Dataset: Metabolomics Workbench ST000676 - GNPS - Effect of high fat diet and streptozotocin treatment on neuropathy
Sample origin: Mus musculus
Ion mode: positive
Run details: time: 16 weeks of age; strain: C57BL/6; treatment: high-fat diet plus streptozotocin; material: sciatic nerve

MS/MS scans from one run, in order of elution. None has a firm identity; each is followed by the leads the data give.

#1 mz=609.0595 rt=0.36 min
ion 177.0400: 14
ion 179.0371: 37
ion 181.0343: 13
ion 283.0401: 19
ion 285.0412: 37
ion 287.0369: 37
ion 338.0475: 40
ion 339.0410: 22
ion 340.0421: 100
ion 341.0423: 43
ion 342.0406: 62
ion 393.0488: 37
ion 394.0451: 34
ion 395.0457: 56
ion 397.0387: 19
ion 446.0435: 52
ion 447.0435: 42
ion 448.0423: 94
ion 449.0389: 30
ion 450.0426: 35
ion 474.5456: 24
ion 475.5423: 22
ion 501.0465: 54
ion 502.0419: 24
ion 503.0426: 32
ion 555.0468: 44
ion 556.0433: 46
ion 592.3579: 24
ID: Likely inorganic or metal-containing ion. This scan alone may not settle the call.

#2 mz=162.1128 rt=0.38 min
ion 57.0356: 1
ion 58.0669: 3
ion 59.0749: 1
ion 60.0464: 1
ion 60.0825: 7
ion 85.0289: 6 C4H5O2+ (C3H11NO lost)
ion 88.1115: 1 C5H14N+ (C2H2O3 lost)
ion 102.0908: 12 C5H12NO+ (C2H4O2 lost)
ion 103.0385: 12 C4H7O3+ (C3H9N lost)
ion 120.0285: 1
ion 120.9657: 15
ion 132.1002: 1
ion 162.1122: 100 C7H16NO3+ precursor
ID: Ion formula C7H16NO3+; adduct and structure open. Likely class: Organonitrogen compounds.

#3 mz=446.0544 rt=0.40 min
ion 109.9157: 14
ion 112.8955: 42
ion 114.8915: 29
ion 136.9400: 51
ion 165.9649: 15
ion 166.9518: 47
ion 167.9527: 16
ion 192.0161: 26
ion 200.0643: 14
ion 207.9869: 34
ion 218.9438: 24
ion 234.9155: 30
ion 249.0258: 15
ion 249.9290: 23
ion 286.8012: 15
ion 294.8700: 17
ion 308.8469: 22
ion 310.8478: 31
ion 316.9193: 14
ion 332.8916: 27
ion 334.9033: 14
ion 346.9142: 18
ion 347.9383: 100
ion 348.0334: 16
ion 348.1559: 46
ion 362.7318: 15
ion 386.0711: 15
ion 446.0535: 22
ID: Ion formula probably C20H21BrN3O2S+.

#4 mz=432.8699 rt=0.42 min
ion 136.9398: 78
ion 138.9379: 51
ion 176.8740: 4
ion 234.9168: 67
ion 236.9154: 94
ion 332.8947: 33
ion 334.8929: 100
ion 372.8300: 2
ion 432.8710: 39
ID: Likely inorganic or metal-containing ion.

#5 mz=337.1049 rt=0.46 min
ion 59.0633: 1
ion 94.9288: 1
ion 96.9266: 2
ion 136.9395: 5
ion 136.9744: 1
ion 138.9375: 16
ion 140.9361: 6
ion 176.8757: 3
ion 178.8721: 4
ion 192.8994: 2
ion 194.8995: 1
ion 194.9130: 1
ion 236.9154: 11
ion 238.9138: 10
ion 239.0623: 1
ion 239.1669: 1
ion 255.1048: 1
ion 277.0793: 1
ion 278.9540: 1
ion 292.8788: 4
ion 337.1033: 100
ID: Ion formula probably C18H18NaO5+. This ion alone may not settle the call.

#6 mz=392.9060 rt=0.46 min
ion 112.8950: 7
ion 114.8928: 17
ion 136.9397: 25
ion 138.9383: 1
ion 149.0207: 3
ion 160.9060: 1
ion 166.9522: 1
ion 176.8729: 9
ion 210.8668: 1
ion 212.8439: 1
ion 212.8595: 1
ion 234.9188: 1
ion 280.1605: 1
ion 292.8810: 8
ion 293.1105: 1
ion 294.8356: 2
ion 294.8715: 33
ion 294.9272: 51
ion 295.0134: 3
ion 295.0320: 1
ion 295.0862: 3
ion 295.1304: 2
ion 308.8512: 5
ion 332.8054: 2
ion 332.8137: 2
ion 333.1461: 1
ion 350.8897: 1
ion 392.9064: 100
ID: Likely inorganic or metal-containing ion.

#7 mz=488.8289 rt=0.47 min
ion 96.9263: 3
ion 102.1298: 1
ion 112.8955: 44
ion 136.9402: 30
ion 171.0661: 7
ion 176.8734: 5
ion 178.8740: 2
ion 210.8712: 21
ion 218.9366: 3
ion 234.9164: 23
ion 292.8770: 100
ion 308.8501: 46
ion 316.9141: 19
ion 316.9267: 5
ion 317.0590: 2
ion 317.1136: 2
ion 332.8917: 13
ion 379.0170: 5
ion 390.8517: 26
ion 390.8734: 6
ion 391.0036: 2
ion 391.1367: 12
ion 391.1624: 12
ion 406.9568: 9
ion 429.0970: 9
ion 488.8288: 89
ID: Likely inorganic or metal-containing ion.

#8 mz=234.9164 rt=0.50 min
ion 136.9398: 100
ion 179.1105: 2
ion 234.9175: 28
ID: Probably not a sample metabolite as such: salt cluster ion, C2H6O6PK2+. This scan alone may not settle the call.

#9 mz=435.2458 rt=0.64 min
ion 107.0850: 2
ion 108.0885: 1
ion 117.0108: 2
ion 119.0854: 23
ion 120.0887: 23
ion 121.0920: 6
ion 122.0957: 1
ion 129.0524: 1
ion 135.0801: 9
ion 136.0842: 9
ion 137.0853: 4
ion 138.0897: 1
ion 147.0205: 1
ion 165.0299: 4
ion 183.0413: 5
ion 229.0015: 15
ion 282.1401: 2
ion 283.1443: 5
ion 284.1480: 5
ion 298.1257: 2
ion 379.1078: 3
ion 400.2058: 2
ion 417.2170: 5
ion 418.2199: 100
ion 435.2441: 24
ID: Precursor loses NH3 to 418.2199. Fragments with one fitting formula: 119.0854 C9H11+.

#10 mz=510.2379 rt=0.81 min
ion 165.0308: 1
ion 175.0159: 2
ion 275.0666: 1
ion 321.0262: 1
ion 331.1324: 17
ion 339.0419: 2
ion 377.0911: 8
ion 387.1917: 13
ion 395.1025: 23 C15H25O8P2+
ion 433.1536: 14 C19H31O7P2+ (C3H11NO lost)
ion 437.1492: 2
ion 451.1649: 81 C19H33O8P2+ (C3H9N lost)
ion 493.2108: 100 C22H39O8P2+ (NH3 lost)
ion 510.2410: 30 C22H42NO8P2+ precursor
ID: C22H42NO8P2+; most likely C22H38O8P2 as [M+NH4]+. No structure assigned. This scan alone may not settle the call.

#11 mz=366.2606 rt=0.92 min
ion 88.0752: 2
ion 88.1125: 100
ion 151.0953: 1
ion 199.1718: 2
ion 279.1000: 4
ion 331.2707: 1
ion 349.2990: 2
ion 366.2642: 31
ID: Tentative formulas, best first: C16H36N3O6+ (68% of fragment height). Fragments with one fitting formula: 88.1125 C5H14N+.

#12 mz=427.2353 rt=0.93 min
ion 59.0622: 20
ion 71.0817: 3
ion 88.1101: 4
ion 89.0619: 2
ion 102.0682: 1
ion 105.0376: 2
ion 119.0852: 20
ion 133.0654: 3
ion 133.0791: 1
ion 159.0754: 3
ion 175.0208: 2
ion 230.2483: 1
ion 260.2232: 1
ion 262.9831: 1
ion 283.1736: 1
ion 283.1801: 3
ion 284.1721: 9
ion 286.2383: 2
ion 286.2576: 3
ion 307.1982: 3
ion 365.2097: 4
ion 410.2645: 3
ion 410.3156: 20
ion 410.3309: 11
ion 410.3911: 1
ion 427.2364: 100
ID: Fragments with one fitting formula: 159.0754 C6H11N2O3+, 119.0852 C9H11+.

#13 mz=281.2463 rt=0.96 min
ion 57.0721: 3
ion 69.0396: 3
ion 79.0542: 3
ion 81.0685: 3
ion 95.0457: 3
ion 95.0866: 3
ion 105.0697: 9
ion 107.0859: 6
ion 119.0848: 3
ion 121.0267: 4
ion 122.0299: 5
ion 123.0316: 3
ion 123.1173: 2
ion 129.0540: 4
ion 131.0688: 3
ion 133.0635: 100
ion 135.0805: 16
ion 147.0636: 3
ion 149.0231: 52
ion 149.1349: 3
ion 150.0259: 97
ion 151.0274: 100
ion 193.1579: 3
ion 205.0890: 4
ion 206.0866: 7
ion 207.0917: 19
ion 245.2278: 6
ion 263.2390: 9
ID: Fragments with one fitting formula: 107.0859 C8H11+.

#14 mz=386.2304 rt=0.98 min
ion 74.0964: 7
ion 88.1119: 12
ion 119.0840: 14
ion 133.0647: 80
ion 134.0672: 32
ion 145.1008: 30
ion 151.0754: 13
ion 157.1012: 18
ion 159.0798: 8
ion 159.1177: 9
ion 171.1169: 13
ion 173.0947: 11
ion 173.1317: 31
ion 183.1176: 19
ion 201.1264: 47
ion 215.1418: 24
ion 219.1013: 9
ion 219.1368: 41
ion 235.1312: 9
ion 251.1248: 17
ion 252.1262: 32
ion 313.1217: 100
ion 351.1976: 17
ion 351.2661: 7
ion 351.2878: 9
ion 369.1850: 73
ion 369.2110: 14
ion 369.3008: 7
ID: Fragments with one fitting formula: 173.1317 C13H17+, 171.1169 C13H15+, 157.1012 C12H13+, 145.1008 C11H13+, 88.1119 C5H14N+, 74.0964 C4H12N+.

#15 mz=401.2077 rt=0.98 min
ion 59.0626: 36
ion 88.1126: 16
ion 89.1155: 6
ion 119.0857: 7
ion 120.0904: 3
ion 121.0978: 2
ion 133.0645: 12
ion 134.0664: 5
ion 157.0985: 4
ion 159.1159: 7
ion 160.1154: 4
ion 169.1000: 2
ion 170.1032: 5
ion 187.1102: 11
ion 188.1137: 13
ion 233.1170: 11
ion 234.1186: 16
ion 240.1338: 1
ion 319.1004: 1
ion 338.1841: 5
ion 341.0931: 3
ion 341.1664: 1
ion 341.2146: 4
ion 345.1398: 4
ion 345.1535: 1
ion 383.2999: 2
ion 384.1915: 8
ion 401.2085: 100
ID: Fragments with one fitting formula: 170.1032 C6H12N5O+, 159.1159 C12H15+, 119.0857 C9H11+, 88.1126 C5H14N+.
